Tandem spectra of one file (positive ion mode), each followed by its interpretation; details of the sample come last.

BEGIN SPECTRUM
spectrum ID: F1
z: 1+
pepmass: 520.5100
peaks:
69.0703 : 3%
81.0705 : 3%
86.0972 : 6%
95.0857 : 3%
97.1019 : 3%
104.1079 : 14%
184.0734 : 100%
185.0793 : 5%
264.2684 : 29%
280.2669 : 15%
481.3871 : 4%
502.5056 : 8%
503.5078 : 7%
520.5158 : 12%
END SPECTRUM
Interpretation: Fragments with one fitting formula: 104.1079 C5H14NO+, 86.0972 C5H12N+. Formula: undetermined. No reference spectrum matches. Elutes at 6 s.

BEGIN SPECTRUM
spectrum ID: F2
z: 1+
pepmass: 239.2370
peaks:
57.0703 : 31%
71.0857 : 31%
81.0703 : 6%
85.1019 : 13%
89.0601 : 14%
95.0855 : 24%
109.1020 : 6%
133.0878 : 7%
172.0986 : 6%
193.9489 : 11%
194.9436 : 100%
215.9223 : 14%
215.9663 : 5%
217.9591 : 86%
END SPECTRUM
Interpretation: Ion formula C16H31O+; adduct and structure open. Much of the strong signal is not assigned to this ion. Elutes at 48 s.

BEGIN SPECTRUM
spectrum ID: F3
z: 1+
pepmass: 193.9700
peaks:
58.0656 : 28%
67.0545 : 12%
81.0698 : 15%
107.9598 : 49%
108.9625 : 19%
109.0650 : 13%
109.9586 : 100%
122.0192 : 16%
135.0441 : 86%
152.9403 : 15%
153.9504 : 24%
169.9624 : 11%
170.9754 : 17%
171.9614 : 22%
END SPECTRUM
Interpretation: Likely inorganic or metal-containing ion. Confidence 0.80. Elutes at 15 s.

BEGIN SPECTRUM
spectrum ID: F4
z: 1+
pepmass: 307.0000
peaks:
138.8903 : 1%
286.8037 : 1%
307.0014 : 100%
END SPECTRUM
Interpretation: Ion formula C10H9ClN4NaO2S+; adduct and structure open. Another ion of the same compound would help confirm this. Elutes at 134 s.

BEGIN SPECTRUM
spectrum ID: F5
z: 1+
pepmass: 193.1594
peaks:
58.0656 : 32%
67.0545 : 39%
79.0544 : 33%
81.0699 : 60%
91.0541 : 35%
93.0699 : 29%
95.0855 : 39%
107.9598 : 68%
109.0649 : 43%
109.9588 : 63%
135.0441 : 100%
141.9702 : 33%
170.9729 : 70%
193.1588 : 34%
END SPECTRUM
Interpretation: Ion formula C13H21O+; adduct and structure open. This scan alone may not settle the call. Elutes at 3 s.

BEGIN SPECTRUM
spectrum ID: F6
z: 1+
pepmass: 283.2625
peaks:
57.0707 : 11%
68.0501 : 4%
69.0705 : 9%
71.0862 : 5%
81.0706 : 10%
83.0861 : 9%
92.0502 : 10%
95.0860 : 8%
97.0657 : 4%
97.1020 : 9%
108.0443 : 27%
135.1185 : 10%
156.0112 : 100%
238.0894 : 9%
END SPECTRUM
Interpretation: Ion formula C18H35O2+; adduct and structure open. Much of the strong signal is not assigned to this ion. Elutes at 153 s.

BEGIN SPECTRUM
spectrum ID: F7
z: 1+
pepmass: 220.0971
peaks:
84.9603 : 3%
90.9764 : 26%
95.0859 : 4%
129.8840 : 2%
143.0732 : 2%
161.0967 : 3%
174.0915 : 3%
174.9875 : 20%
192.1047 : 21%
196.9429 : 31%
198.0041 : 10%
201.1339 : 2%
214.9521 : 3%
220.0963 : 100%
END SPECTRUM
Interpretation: Best ion formula, uncertain: C12H14NO3+. Another ion of the same compound would help confirm this. Elutes at 28 s.

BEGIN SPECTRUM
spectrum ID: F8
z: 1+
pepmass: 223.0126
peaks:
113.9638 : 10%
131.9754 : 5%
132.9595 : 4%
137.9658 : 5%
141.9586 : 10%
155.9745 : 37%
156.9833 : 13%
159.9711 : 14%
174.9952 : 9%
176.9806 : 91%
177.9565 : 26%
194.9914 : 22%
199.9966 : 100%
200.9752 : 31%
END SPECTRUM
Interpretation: Likely inorganic or metal-containing ion. Confidence 0.80. Elutes at 13 s.

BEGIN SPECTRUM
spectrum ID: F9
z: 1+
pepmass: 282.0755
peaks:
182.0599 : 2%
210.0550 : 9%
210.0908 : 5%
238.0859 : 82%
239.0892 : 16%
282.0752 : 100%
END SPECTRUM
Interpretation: Ion C16H12NO4+, likely [M+H]+ of C16H11NO4; structure open. Confidence 0.82. Elutes at 25 s.
Peak formulas, by exact mass: 210.0550 = C13H8NO2+ (C3H4O2 lost) | 210.0908 = C14H12NO+ (C2O3 lost) | 238.0859 = C15H12NO2+ (CO2 lost) | 282.0752 = C16H12NO4+ precursor

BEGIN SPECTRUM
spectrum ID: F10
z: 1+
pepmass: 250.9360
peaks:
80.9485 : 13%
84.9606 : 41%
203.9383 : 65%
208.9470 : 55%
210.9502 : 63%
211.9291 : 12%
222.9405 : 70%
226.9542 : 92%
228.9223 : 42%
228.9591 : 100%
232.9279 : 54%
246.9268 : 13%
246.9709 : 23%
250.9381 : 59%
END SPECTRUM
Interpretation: Likely inorganic or metal-containing ion. Confidence 0.80. Elutes at 14 s.

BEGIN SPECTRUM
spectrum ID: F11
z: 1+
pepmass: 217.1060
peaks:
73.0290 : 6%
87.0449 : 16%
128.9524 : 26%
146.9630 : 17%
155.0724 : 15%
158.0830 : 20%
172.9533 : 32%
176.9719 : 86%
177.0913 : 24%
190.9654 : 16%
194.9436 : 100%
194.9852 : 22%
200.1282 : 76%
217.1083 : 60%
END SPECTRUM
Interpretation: Best ion formula, uncertain: C10H17O5+. This scan alone may not settle the call. Much of the strong signal is not assigned to this ion. Elutes at 152 s.

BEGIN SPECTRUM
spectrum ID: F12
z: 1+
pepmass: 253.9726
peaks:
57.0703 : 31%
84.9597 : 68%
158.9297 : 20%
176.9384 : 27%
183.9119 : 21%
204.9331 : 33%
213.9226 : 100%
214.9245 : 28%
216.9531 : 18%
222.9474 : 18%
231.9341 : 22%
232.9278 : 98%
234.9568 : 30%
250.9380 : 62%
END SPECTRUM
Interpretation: Likely inorganic or metal-containing ion. This scan alone may not settle the call. Confidence 0.78. Elutes at 14 s.

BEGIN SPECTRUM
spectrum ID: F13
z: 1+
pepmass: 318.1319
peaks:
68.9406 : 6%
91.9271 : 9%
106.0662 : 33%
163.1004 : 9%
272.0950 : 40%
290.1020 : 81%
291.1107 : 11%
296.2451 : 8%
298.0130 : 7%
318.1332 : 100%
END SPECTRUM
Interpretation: Best ion formula, uncertain: C17H20NO5+. Confidence 0.78. Elutes at 149 s.
Peak formulas, by exact mass: 106.0662 = C7H8N+ | 290.1020 = C15H16NO5+ (C2H4 lost) | 318.1332 = C17H20NO5+ precursor

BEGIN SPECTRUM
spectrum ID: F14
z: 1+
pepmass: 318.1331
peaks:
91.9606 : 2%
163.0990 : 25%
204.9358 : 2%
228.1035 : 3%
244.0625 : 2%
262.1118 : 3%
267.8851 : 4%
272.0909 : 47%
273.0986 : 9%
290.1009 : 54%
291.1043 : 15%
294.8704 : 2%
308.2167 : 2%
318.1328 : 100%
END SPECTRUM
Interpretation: Ion C17H20NO5+, likely [M+H]+ of C17H19NO5; structure open. Confidence 0.86. Elutes at 39 s.
Peak formulas, by exact mass: 228.1035 = C14H14NO2+ (C3H6O3 lost) | 244.0625 = C13H10NO4+ (C4H10O lost) | 272.0909 = C15H14NO4+ (C2H6O lost) | 290.1009 = C15H16NO5+ (C2H4 lost) | 318.1328 = C17H20NO5+ precursor

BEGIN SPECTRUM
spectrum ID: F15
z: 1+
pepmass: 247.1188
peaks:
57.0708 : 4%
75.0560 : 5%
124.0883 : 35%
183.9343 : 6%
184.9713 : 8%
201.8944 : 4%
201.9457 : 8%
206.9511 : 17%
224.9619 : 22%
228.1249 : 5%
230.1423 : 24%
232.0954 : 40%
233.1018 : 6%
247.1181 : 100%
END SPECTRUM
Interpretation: Fragments with one fitting formula: 75.0560 C2H7N2O+, 57.0708 C4H9+. Formula: undetermined. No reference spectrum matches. Elutes at 97 s.

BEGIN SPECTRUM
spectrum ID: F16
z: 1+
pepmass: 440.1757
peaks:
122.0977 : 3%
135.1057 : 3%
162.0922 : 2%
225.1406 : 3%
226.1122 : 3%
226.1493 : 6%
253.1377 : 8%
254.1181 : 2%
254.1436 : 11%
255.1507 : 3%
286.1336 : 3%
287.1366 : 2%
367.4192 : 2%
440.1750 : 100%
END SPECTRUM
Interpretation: Fragments with one fitting formula: 122.0977 C8H12N+. Formula: undetermined. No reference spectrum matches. Elutes at 124 s.

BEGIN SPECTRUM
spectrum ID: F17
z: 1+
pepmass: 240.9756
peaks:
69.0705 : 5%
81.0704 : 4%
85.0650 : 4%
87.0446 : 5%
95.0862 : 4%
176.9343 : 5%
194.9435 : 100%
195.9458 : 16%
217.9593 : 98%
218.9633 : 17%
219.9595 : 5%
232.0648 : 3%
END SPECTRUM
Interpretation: Likely inorganic or metal-containing ion. Confidence 0.80. Elutes at 43 s.

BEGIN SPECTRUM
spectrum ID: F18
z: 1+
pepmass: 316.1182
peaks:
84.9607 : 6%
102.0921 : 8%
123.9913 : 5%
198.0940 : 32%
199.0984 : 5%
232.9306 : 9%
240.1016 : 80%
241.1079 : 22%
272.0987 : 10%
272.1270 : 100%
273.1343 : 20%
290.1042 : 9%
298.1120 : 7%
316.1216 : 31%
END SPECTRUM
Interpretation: Best ion formula, uncertain: C17H18NO5+. Confidence 0.52. Elutes at 103 s.
Peak formulas, by exact mass: 102.0921 = C5H12NO+ | 240.1016 = C15H14NO2+ (C2H4O3 lost) | 272.1270 = C16H18NO3+ (CO2 lost) | 290.1042 = C15H16NO5+ (C2H2 lost) | 316.1216 = C17H18NO5+ precursor

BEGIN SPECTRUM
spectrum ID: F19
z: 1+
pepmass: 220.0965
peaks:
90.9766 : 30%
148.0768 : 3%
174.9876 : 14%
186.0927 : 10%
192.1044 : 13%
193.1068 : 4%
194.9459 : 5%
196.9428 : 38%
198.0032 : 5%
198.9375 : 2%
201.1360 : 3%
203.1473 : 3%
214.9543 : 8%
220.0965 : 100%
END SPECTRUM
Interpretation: Best ion formula, uncertain: C12H14NO3+. Another ion of the same compound would help confirm this. Elutes at 57 s.

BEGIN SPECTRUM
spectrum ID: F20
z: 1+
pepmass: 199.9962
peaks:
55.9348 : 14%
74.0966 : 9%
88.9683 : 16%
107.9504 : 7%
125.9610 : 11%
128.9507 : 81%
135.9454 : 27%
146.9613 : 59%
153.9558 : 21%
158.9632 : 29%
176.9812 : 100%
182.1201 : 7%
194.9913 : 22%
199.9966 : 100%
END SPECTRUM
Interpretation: Likely inorganic or metal-containing ion. Confidence 0.80. Elutes at 14 s.

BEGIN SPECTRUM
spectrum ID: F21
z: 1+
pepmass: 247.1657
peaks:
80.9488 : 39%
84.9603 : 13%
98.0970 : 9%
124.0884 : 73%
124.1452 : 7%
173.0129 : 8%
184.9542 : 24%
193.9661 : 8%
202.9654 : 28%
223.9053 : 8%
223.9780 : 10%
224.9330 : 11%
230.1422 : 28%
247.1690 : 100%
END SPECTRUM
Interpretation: Possibly a dimer of the ion at 124.0884. Fragments with one fitting formula: 98.0970 C6H12N+. Formula: undetermined. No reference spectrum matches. Elutes at 15 s.

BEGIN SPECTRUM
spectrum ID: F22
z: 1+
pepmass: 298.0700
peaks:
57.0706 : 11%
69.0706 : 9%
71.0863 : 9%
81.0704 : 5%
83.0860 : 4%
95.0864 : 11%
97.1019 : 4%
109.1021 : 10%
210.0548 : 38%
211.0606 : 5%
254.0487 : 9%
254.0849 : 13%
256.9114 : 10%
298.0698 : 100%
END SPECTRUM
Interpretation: Best ion formula, uncertain: C16H12NO5+. Elutes at 30 s.

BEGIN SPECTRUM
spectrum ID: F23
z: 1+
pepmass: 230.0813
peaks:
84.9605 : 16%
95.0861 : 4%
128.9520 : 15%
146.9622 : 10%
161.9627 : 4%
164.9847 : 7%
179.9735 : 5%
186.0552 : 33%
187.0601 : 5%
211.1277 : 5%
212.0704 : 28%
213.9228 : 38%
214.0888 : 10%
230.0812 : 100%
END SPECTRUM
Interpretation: Best ion formula, uncertain: C13H12NO3+. The call may need more than this one scan. Elutes at 48 s.

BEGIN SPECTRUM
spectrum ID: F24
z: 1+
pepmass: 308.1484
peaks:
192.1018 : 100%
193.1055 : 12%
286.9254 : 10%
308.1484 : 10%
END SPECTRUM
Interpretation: Candidate ion formulas, none certain: C16H22NO5+, score 0.59. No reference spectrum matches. Elutes at 99 s.

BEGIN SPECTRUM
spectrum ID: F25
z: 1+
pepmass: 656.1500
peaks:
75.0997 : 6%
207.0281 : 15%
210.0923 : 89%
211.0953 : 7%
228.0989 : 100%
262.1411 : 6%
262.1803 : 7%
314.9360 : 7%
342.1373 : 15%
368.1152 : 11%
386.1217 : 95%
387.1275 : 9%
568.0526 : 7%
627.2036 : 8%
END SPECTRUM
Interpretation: Candidate ion formulas, none certain: C27H30NO18+, score 0.19. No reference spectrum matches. Elutes at 118 s.

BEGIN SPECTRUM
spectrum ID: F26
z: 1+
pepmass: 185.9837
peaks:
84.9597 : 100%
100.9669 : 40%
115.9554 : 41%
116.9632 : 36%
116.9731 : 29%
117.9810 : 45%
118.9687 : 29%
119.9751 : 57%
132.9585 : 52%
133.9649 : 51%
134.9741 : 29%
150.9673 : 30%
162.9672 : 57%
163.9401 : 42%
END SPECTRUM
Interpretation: Likely inorganic or metal-containing ion. Confidence 0.80. Elutes at 13 s.

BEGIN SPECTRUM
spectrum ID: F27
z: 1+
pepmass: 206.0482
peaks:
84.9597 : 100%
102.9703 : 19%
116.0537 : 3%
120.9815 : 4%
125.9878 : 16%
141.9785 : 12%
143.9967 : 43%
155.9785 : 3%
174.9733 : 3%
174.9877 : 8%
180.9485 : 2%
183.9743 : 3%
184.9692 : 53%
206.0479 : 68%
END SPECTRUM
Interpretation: Best ion formula, uncertain: C7H12NO4S+. This scan alone may not settle the call. Much of the strong signal is not assigned to this ion. Elutes at 87 s.

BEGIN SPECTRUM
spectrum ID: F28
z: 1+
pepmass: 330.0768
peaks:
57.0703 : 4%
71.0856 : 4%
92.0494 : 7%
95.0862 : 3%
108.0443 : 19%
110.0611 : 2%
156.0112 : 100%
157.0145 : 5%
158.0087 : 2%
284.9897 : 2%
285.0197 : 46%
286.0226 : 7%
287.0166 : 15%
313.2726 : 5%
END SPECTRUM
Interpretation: Mass differences fit C2H7N to 285.0197. Candidate ion formulas, none certain: C12H16N3O6S+, score 0.10. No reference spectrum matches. Elutes at 137 s.

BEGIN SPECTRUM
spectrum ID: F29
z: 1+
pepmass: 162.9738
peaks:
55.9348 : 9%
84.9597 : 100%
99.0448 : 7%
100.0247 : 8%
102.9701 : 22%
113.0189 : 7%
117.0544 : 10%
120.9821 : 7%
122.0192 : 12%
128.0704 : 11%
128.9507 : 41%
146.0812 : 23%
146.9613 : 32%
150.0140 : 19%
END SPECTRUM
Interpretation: Formula: undetermined. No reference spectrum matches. Elutes at 18 s.

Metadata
Instrument: Q Exactive
Preparation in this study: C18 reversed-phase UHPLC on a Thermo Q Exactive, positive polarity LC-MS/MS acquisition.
Method: C18 RP-UHPLC, positive mode, Q Exactive
Run type: standard
Project: ONR HumanStudy
